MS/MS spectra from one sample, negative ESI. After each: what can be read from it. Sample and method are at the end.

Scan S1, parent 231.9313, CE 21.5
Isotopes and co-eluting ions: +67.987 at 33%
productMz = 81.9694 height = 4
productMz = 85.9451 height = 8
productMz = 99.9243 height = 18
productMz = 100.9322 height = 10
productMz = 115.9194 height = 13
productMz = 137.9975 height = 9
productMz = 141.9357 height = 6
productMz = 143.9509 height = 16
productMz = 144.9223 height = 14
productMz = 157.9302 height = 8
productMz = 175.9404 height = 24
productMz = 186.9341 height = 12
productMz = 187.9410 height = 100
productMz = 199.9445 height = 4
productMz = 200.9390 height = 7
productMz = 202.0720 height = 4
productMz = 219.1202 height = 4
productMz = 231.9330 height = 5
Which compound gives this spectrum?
Likely inorganic or metal-containing ion. (p = 0.80). Retention time: 33.2 min.

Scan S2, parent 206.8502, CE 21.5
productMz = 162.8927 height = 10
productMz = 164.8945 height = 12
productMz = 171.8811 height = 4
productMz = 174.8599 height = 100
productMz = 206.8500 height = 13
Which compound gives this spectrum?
Likely inorganic or metal-containing ion. (p = 0.80). Retention time: 33.2 min.

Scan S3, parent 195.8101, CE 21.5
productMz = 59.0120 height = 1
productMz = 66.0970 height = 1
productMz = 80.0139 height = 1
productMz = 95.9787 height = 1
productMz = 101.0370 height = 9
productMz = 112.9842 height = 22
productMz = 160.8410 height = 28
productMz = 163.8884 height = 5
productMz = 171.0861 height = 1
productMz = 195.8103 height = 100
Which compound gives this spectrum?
Likely inorganic or metal-containing ion. (p = 0.80). Retention time: 33.2 min.

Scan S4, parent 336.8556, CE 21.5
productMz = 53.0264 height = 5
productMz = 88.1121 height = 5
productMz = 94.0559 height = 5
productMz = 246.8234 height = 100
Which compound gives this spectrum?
Likely inorganic or metal-containing ion. A better scan would help confirm this. (p = 0.78). Retention time: 33.2 min.

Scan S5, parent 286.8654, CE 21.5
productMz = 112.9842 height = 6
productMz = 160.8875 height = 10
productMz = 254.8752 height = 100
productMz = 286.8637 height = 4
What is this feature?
Likely inorganic or metal-containing ion. A better scan would help confirm this. (p = 0.78). Retention time: 33.2 min.

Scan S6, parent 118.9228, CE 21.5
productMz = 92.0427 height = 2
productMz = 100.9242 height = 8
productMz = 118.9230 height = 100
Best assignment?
Likely inorganic or metal-containing ion. A better scan would help confirm this. (p = 0.78) The spectrum may be mixed. Retention time: 33.2 min.

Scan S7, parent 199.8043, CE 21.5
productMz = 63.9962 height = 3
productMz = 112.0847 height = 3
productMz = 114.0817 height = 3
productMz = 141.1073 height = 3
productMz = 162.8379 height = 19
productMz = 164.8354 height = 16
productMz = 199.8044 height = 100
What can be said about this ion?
Likely inorganic or metal-containing ion. A better scan would help confirm this. (p = 0.78). Retention time: 33.2 min.

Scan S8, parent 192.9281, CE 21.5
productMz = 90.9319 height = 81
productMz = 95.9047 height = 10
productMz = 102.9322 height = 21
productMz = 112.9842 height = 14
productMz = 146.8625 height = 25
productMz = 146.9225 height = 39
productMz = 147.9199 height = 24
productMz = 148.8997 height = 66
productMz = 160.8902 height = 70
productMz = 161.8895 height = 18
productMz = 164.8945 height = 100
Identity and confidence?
Likely inorganic or metal-containing ion. (p = 0.80) The spectrum may be mixed. Retention time: 33.3 min.

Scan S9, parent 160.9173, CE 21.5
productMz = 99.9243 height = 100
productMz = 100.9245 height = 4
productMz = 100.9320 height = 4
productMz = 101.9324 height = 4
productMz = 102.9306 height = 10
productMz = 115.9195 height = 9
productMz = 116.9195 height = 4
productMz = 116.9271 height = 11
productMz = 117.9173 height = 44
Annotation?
Likely inorganic or metal-containing ion. (p = 0.80) The spectrum may be mixed. Retention time: 33.3 min.

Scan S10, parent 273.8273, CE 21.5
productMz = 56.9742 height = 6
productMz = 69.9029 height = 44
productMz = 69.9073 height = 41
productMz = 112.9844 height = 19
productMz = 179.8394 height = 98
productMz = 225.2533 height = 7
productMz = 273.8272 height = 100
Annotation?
Likely inorganic or metal-containing ion. A better scan would help confirm this. (p = 0.78). Retention time: 33.3 min.

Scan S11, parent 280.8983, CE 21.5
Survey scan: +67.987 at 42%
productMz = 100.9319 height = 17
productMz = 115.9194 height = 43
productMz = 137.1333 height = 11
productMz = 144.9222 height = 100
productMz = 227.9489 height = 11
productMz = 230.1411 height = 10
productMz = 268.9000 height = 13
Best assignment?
Likely inorganic or metal-containing ion. (p = 0.80). Retention time: 33.3 min.

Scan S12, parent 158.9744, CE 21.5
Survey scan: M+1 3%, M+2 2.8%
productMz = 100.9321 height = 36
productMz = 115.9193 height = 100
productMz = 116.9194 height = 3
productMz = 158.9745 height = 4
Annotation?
Likely inorganic or metal-containing ion. (p = 0.80). Retention time: 33.3 min.

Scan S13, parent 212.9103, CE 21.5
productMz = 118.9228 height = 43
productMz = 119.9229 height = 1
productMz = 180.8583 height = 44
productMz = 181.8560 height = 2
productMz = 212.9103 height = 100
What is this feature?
Likely inorganic or metal-containing ion. (p = 0.80). Retention time: 33.3 min.

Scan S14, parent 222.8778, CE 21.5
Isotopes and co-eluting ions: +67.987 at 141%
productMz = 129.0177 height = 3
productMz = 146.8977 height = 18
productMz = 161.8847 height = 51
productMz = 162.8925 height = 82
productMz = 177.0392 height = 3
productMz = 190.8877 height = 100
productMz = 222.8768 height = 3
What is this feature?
Likely inorganic or metal-containing ion. (p = 0.80). Retention time: 33.3 min.

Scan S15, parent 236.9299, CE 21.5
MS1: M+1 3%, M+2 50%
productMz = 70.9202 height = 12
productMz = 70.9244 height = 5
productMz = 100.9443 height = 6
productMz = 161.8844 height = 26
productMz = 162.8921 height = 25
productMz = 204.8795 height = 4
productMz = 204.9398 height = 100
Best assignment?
Likely inorganic or metal-containing ion. (p = 0.80). Retention time: 33.3 min.

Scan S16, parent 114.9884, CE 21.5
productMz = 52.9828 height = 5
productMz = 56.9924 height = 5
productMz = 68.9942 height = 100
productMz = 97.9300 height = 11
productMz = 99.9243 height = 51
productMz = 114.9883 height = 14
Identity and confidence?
Likely inorganic or metal-containing ion. A better scan would help confirm this. (p = 0.78). Retention time: 33.3 min.

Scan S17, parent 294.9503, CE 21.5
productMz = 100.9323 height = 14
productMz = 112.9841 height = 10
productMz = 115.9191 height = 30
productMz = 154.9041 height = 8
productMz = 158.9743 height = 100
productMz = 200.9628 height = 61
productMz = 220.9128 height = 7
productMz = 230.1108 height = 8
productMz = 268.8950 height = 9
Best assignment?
Likely inorganic or metal-containing ion. (p = 0.80). Retention time: 33.3 min.

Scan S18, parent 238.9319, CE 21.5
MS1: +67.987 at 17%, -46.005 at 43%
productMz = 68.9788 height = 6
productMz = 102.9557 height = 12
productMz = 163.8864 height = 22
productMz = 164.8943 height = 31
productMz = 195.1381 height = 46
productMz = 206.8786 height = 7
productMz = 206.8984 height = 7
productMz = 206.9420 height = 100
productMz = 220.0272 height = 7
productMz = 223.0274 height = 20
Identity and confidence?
Likely inorganic or metal-containing ion. (p = 0.80). Retention time: 33.3 min.

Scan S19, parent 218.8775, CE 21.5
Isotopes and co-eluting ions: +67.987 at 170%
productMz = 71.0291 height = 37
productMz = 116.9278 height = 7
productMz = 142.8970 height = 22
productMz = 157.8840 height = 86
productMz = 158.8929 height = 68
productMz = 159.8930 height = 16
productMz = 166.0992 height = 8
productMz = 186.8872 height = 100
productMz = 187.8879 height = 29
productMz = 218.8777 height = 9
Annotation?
Likely inorganic or metal-containing ion. (p = 0.80). Retention time: 33.3 min.

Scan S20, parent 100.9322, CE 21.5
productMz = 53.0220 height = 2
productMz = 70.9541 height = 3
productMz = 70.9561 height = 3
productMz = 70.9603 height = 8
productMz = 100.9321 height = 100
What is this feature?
Likely inorganic or metal-containing ion. (p = 0.65). Retention time: 33.3 min.

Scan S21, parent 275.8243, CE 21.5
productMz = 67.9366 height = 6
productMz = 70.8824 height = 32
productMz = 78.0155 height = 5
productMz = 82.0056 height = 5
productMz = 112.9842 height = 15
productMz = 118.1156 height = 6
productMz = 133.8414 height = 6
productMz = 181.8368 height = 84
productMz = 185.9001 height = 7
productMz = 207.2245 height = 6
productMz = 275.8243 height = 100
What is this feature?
Likely inorganic or metal-containing ion. A better scan would help confirm this. (p = 0.78). Retention time: 33.3 min.

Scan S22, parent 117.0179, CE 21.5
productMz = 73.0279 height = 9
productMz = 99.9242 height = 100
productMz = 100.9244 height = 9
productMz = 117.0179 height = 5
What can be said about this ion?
Likely inorganic or metal-containing ion. (p = 0.80) The spectrum may be mixed. Retention time: 33.3 min.

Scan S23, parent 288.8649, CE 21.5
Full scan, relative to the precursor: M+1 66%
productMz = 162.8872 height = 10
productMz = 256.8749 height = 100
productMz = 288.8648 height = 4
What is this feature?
Likely inorganic or metal-containing ion. (p = 0.65). Retention time: 33.3 min.

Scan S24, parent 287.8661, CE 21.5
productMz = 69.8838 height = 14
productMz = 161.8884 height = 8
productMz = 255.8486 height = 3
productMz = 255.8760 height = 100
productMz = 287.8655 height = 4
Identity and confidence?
Likely inorganic or metal-containing ion. A better scan would help confirm this. (p = 0.78). Retention time: 33.3 min.

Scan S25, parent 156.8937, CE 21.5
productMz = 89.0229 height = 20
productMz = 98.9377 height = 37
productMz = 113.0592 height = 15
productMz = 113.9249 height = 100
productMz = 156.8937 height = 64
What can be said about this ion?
Likely inorganic or metal-containing ion. (p = 0.80) The spectrum may be mixed. Retention time: 33.3 min.

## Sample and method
Organism or sample type: Solanum lycopersicum
MS platform: Thermo Q Exactive Plus Orbitrap
Preparation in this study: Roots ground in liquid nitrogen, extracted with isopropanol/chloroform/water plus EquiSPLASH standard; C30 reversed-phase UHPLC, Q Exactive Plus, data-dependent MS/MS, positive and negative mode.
Strain: Moneymaker
Material: roots
Extract: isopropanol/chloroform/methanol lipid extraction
Treatment: control (no waterlogging)
Method: C30 reversed phase, negative mode
Project: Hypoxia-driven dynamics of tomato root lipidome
